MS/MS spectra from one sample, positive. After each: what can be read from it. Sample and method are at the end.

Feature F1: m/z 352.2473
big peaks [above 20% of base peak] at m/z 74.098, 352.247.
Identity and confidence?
Composition C20H34NO4+; not identified further. This scan alone may not settle the call. It comes off at 685 s.

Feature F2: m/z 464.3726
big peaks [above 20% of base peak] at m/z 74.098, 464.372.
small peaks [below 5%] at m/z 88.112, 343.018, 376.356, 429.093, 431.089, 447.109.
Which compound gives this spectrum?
Tentative composition C28H50NO4+. This scan alone may not settle the call. It comes off at 685 s.

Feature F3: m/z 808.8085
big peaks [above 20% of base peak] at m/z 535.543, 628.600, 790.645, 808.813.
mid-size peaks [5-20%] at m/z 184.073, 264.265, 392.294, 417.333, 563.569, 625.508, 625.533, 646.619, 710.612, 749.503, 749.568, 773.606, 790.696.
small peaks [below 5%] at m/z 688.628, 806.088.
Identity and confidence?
Tentative composition C52H106NO4+. This scan alone may not settle the call. It comes off at 686 s.

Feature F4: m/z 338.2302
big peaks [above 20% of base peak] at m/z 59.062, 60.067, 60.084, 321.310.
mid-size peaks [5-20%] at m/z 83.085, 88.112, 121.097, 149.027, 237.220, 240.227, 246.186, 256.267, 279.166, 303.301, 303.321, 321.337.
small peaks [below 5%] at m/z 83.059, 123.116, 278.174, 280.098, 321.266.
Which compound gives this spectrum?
Fragments with one fitting formula: 88.112 C5H14N+, 83.085 C6H11+. No formula scored well. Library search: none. It comes off at 688 s.

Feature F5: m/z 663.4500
big peaks [above 20% of base peak] at m/z 495.266 [C30H40O4P+], 551.331 [C34H48O4P+], 607.390 [C38H56O4P+ (C4H8 lost)], 663.453 [C42H64O4P+ precursor].
mid-size peaks [5-20%] at m/z 439.185, 439.207.
small peaks [below 5%] at m/z 495.233, 525.889, 542.936, 548.478, 565.560, 628.521.
Identity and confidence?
[M+H]+ of C42H63O4P, probably Tris(2,4-di-tert-butylphenyl)phosphate, CC(C)(C)c1ccc(OP(=O)(Oc2ccc(C(C)(C)C)cc2C(C)(C)C)Oc2ccc(C(C)(C)C)cc2C(C)(C)C)c(C(C)(C)C)c1. This scan alone may not settle the call. Confidence 0.74. It comes off at 688 s.
Candidates for C42H63O4P [M+H]+, with the chance of each: 74% Tris(2,4-di-tert-butylphenyl)phosphate, CC(C)(C)c1ccc(OP(=O)(Oc2ccc(C(C)(C)C)cc2C(C)(C)C)Oc2ccc(C(C)(C)C)cc2C(C)(C)C)c(C(C)(C)C)c1 | 26% something else

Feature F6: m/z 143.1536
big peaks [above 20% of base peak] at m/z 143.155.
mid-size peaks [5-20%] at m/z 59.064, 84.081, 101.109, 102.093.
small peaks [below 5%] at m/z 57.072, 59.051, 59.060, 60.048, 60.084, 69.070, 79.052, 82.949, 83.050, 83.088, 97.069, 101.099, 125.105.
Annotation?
Composition C8H19N2+; not identified further. It comes off at 689 s.

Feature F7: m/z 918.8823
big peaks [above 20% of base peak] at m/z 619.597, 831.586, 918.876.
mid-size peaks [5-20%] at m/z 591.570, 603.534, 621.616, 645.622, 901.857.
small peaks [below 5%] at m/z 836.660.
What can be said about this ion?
Precursor loses NH3 to 901.857. No formula scored well. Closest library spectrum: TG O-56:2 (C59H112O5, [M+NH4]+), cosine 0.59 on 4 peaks; too weak to name it. It comes off at 691 s.

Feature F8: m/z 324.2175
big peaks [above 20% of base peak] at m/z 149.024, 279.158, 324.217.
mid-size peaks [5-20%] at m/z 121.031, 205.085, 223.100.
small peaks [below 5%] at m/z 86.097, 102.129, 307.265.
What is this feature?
Composition C18H30NO4+; not identified further. This scan alone may not settle the call. It comes off at 692 s.

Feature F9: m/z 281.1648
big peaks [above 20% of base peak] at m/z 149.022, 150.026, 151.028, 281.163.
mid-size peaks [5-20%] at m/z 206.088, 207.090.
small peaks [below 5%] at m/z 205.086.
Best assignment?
Tentative composition C16H23O4+. What was isolated is the M+2 isotope of that ion. It comes off at 698 s.

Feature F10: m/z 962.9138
big peaks [above 20% of base peak] at m/z 962.901 [C61H120NO6+ precursor].
mid-size peaks [5-20%] at m/z 577.516 [C37H69O4+], 663.622, 689.640 [C45H85O4+], 691.654.
small peaks [below 5%] at m/z 549.488 [C35H65O4+], 605.527, 605.556, 633.590, 661.601 [C42H79NO4+•], 717.667, 877.707, 880.691, 880.733, 894.657, 894.685, 904.744.
Best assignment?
Composition C61H120NO6+; not identified further. Class: Glycerolipids. This scan alone may not settle the call. Confidence 0.93. It comes off at 698 s.

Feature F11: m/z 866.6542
big peaks [above 20% of base peak] at m/z 866.659 [C48H94NNaO8P+ precursor].
mid-size peaks [5-20%] at m/z 579.535, 807.587 [C45H85NaO8P+ (C3H9N lost)].
small peaks [below 5%] at m/z 661.608, 681.582, 683.590, 784.579 [C42H84NNaO8P+ (C6H10 lost)].
Identity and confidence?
Probably PC 40:1, C48H94NO8P, as [M+Na]+. Confidence 0.79. It comes off at 709 s.

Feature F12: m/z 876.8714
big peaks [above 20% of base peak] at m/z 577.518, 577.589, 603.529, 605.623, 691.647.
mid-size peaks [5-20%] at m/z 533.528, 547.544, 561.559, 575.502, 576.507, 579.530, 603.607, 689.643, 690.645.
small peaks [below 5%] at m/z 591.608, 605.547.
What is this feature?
Tentative composition C57H114NO4+. This ion alone may not settle the call. It comes off at 711 s.

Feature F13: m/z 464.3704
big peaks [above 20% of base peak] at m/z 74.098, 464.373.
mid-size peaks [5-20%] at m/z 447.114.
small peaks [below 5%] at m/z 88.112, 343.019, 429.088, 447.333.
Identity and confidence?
Tentative composition C28H50NO4+. This scan alone may not settle the call. It comes off at 735 s.

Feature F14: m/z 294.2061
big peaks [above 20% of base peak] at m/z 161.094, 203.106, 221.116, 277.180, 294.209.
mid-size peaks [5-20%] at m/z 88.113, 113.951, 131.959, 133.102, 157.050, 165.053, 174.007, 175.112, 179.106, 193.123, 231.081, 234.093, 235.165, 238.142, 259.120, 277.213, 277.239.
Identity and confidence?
Precursor loses NH3 to 277.180. Fragments with one fitting formula: 133.102 C10H13+. No formula scored well. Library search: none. It comes off at 746 s.

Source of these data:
Organism or sample type: Mus musculus
Study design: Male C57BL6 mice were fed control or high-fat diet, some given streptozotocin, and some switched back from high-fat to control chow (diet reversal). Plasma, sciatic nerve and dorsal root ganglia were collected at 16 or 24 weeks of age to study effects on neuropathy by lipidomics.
Time: 24 weeks of age
Material: sciatic nerve
Treatment: high-fat diet, diet reversed to control
Strain: C57BL/6
Data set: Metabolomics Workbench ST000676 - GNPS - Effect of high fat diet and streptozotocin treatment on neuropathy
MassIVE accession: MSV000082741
